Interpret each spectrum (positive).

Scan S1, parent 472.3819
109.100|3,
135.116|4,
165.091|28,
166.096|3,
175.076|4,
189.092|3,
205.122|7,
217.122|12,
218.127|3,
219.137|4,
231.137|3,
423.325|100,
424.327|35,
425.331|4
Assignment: Tentatively COCc1c(O)c(C)c(C)c2c1CCC(C)(CCC=C(C)CCC=C(C)CCC=C(C)C)O2 or a related isomer (C30H46O3, [M+NH4]+). Retention 914 s.
Candidates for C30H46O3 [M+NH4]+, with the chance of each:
COCc1c(O)c(C)c(C)c2c1CCC(C)(CCC=C(C)CCC=C(C)CCC=C(C)C)O2 (0.15)
something else (0.85)
Peak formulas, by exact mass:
165.091 = C10H13O2+
175.076 = C11H11O2+
205.122 = C13H17O2+
217.122 = C14H17O2+
219.137 = C14H19O2+
423.325 = C29H43O2+ (loss of CH7NO)

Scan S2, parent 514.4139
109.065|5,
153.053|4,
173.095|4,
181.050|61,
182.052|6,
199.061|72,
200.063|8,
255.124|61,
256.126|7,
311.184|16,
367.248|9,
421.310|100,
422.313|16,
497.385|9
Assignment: Tentative composition C29H56NO6+. This scan alone may not settle the call. Retention 930 s.

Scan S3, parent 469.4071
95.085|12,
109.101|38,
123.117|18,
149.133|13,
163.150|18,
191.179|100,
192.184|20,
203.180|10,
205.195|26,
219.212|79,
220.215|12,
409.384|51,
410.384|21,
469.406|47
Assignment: C32H53O2+; most likely C32H52O2 as [M+H]+. No structure assigned. Retention 932 s.
Candidates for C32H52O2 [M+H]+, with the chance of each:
beta-amyrin acetate, CC(=O)OC1CCC2(C)C(CCC3(C)C2CC=C2C4CC(C)(C)CCC4(C)CCC23C)C1(C)C (0.05)
CC(=O)OC1CCC2(C)C(CCC3(C)C2CC=C2C4C(C)C(C)CCC4(C)CCC23C)C1(C)C (0.05)
something else (0.90)
Peak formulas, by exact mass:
95.085 = C7H11+
109.101 = C8H13+
191.179 = C14H23+
205.195 = C15H25+
409.384 = C30H49+ (loss of C2H4O2)
469.406 = C32H53O2+ precursor

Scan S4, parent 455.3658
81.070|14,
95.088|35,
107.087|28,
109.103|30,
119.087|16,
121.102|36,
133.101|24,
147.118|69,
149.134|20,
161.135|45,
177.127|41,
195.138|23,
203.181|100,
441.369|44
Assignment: Tentative composition C29H47N2O2+. This scan alone may not settle the call. Retention 933 s.

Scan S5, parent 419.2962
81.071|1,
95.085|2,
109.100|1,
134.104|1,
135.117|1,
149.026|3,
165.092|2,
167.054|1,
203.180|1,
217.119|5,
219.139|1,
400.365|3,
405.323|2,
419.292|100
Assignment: By mass alone: 165.092 C10H13O2+, 95.085 C7H11+. No confident formula. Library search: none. Retention 935 s.

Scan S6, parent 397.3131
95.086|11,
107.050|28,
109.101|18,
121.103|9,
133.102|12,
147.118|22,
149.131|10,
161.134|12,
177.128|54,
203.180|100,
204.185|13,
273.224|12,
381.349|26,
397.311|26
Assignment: The ion is C27H41O2+. This scan alone may not settle the call. Retention 941 s.
Peak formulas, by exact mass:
95.086 = C7H11+
107.050 = C7H7O+
109.101 = C8H13+
177.128 = C12H17O+
397.311 = C27H41O2+ precursor

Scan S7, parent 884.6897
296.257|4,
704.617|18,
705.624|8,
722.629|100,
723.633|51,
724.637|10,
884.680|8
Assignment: Mass differences fit C6H10O5 to 722.629, C6H12O6 to 704.617. No confident formula. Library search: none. Retention 943 s.

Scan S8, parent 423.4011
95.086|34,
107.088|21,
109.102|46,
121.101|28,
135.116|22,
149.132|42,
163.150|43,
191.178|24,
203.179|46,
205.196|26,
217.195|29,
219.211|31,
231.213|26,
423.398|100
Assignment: Tentative composition C31H51+. Retention 944 s.
Peak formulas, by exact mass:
95.086 = C7H11+
109.102 = C8H13+
191.178 = C14H23+
205.196 = C15H25+
217.195 = C16H25+
219.211 = C16H27+
423.398 = C31H51+ precursor

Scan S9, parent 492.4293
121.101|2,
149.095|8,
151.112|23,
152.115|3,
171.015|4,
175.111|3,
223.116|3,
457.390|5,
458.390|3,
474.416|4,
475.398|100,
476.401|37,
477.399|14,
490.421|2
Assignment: Mass differences fit NH3 to 475.398. By mass alone: 151.112 C10H15O+. No confident formula. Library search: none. Retention 966 s.

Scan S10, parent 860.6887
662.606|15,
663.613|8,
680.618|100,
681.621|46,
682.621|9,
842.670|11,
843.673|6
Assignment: A weak lead: HexCer 42:1;O5, C48H93NO11, [M+H]+. Retention 976 s.
Peak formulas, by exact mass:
662.606 = C42H80NO4+
680.618 = C42H82NO5+
842.670 = C48H92NO10+ (loss of H2O)

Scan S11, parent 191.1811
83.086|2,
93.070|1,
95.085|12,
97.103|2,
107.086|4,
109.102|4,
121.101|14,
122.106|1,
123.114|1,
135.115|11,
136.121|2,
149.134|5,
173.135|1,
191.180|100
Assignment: The ion is C14H23+. This scan alone may not settle the call. Retention 987 s.
Candidates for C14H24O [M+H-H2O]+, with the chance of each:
CC(C)=CC1(O)C2(C)CCC(C2)C1(C)C (0.08)
2-methyl-4-(2,6,6-trimethylcyclohexen-1-yl)but-3-en-2-ol, CC1=C(C=CC(C)(C)O)C(C)(C)CCC1 (0.04)
1,2,3,3,5,6-hexamethylbicyclo[2.2.2]oct-5-en-2-ol, CC1=C(C)C2(C)CCC1C(C)(C)C2(C)O (0.03)
something else (0.85)
Peak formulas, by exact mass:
83.086 = C6H11+
93.070 = C7H9+ (loss of C7H14)
95.085 = C7H11+ (loss of C7H12)
107.086 = C8H11+ (loss of C6H12)
191.180 = C14H23+ precursor

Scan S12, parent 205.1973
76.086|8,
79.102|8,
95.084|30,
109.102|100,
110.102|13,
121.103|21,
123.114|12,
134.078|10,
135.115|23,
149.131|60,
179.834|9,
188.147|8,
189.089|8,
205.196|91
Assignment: The ion is C15H25+. May be an in-source fragment. Retention 988 s.

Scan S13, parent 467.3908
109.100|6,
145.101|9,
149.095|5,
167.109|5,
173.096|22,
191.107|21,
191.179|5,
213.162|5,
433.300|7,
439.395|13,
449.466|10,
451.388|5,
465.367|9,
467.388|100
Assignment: Tentative composition C32H51O2+. Retention 991 s.

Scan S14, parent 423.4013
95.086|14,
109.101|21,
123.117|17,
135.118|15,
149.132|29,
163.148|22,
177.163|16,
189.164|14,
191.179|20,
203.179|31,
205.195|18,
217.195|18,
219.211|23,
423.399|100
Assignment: Tentative composition C31H51+. Retention 994 s.
Peak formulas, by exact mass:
95.086 = C7H11+
109.101 = C8H13+
177.163 = C13H21+
189.164 = C14H21+
191.179 = C14H23+
205.195 = C15H25+
217.195 = C16H25+
219.211 = C16H27+
423.399 = C31H51+ precursor

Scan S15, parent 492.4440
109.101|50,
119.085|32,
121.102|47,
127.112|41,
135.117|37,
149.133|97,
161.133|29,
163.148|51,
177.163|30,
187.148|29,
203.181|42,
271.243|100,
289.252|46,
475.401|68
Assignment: Tentative composition C31H58NO3+. This ion alone may not settle the call. Retention 1006 s.
Peak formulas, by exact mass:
109.101 = C8H13+
119.085 = C9H11+
127.112 = C8H15O+
161.133 = C12H17+
177.163 = C13H21+
187.148 = C14H19+
289.252 = C20H33O+

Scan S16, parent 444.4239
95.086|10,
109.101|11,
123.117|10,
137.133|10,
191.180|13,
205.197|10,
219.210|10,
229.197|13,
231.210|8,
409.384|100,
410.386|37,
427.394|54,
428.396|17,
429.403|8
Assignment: C30H54NO+; most likely C30H50O as [M+NH4]+. No structure assigned. Class: Prenol lipids. Retention 1007 s.
Peak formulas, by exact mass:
95.086 = C7H11+
109.101 = C8H13+
137.133 = C10H17+
191.180 = C14H23+
219.210 = C16H27+
231.210 = C17H27+
409.384 = C30H49+ (loss of H2O + NH3)
427.394 = C30H51O+ (loss of NH3)

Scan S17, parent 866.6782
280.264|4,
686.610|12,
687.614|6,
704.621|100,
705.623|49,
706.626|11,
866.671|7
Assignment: A weak lead: HexCer 44:3;O5, C50H93NO11, [M+H-H2O]+. Retention 1008 s.
Peak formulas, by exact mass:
280.264 = C18H34NO+
686.610 = C44H80NO4+
704.621 = C44H82NO5+
866.671 = C50H92NO10+ precursor

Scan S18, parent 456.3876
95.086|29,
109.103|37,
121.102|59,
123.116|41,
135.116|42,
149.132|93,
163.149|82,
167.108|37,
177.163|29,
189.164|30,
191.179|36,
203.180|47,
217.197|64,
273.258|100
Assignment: C30H50NO2+; most likely C30H46O2 as [M+NH4]+. No structure assigned. Class: Prenol lipids. Retention 1011 s.
Peak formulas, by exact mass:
95.086 = C7H11+
189.164 = C14H21+
191.179 = C14H23+
273.258 = C20H33+

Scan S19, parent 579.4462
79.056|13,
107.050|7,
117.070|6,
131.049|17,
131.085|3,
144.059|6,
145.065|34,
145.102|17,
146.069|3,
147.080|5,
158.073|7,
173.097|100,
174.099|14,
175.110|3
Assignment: Tentative composition C38H59O4+. This ion alone may not settle the call. Retention 1015 s.
Peak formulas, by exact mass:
107.050 = C7H7O+
117.070 = C9H9+
131.049 = C9H7O+
145.065 = C10H9O+
145.102 = C11H13+
147.080 = C10H11O+
173.097 = C12H13O+

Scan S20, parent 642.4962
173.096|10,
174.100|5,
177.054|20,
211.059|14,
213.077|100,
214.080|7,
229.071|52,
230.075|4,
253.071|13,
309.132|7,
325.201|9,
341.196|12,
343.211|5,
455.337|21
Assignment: Tentative composition C36H68NO8+. This scan alone may not settle the call. Retention 1018 s.
Peak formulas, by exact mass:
173.096 = C12H13O+
177.054 = C10H9O3+
211.059 = C10H11O5+
213.077 = C10H13O5+
229.071 = C10H13O6+
253.071 = C12H13O6+
309.132 = C16H21O6+
325.201 = C18H29O5+
341.196 = C18H29O6+
343.211 = C18H31O6+
455.337 = C26H47O6+

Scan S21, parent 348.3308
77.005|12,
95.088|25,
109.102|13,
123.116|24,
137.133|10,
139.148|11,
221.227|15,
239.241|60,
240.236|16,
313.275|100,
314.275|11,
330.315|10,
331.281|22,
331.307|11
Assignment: By mass alone: 139.148 C10H19+, 137.133 C10H17+. No confident formula. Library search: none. Retention 1029 s.

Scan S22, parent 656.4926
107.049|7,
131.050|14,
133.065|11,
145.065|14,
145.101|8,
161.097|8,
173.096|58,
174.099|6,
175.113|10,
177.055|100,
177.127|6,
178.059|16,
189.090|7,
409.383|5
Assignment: Tentative composition C38H67NNaO6+. This ion alone may not settle the call. Retention 1037 s.
Peak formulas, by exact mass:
107.049 = C7H7O+
131.050 = C9H7O+
133.065 = C9H9O+
145.065 = C10H9O+
145.101 = C11H13+
161.097 = C11H13O+
173.096 = C12H13O+
177.055 = C10H9O3+
177.127 = C12H17O+
189.090 = C12H13O2+
409.383 = C30H49+

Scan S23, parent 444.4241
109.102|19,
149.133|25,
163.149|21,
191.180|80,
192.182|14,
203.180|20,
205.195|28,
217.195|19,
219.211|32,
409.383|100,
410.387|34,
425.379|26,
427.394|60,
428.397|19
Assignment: C30H54NO+; most likely C30H50O as [M+NH4]+. No structure assigned. Retention 1038 s.
Candidates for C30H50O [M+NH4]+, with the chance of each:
beta-amyrin, CC1(C)CCC2(C)CCC3(C)C(=CCC4C5(C)CCC(O)C(C)(C)C5CCC43C)C2C1 (0.22)
CC(C)C1=C2CCC3(C)C(CCC4C5(C)CCC(O)C(C)(C)C5CCC43C)C2(C)CC1 (0.04)
something else (0.74)
Peak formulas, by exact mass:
109.102 = C8H13+
191.180 = C14H23+
205.195 = C15H25+
217.195 = C16H25+
219.211 = C16H27+
409.383 = C30H49+ (loss of H2O + NH3)
427.394 = C30H51O+ (loss of NH3)

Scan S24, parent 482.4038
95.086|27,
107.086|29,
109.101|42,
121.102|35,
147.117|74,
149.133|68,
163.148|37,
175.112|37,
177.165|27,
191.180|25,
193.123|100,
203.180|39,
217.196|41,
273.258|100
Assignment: C32H52NO2+; most likely C32H48O2 as [M+NH4]+. No structure assigned. Retention 1041 s.
Peak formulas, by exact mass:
95.086 = C7H11+
107.086 = C8H11+
109.101 = C8H13+
175.112 = C12H15O+
177.165 = C13H21+
191.180 = C14H23+
193.123 = C12H17O2+
217.196 = C16H25+
273.258 = C20H33+

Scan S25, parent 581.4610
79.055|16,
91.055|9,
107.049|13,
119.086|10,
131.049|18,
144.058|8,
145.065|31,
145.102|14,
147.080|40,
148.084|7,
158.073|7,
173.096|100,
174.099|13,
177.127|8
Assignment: Tentative composition C38H61O4+. This scan alone may not settle the call. Retention 1050 s.
Peak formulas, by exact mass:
107.049 = C7H7O+
119.086 = C9H11+
131.049 = C9H7O+
145.065 = C10H9O+
145.102 = C11H13+
147.080 = C10H11O+
173.096 = C12H13O+
177.127 = C12H17O+

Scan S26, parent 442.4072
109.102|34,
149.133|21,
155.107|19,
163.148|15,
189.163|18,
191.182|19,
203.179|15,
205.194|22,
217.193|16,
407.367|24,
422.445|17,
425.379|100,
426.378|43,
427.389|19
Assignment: C30H52NO+; most likely C30H48O as [M+NH4]+. No structure assigned. This scan alone may not settle the call. Retention 1058 s.
Peak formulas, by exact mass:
109.102 = C8H13+
189.163 = C14H21+
407.367 = C30H47+ (loss of H2O + NH3)
425.379 = C30H49O+ (loss of NH3)

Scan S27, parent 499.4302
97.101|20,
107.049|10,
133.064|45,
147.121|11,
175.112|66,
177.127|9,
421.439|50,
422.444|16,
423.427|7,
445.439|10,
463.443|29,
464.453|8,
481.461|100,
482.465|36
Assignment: By mass alone: 107.049 C7H7O+, 97.101 C7H13+. No confident formula. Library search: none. Retention 1058 s.

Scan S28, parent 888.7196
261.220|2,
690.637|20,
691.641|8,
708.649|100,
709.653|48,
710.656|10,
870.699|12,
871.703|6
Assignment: Probably HexCer 44:1;O5, C50H97NO11, as [M+H]+. Retention 1060 s.
Peak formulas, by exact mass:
690.637 = C44H84NO4+
708.649 = C44H86NO5+
870.699 = C50H96NO10+ (loss of H2O)

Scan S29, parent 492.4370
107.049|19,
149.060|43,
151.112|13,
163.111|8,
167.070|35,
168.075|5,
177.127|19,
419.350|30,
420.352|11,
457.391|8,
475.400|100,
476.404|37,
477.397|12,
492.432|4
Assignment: By mass alone: 151.112 C10H15O+, 107.049 C7H7O+. No confident formula. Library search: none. Retention 1065 s.

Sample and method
Species: Euphorbia hyssopifolia
Acquired on: Maxis II q-TOF
Preparation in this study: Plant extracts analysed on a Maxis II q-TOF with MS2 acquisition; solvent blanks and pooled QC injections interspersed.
Material: stem
Data set: Various plant parts
Tags: Euphorbia, LC-MS
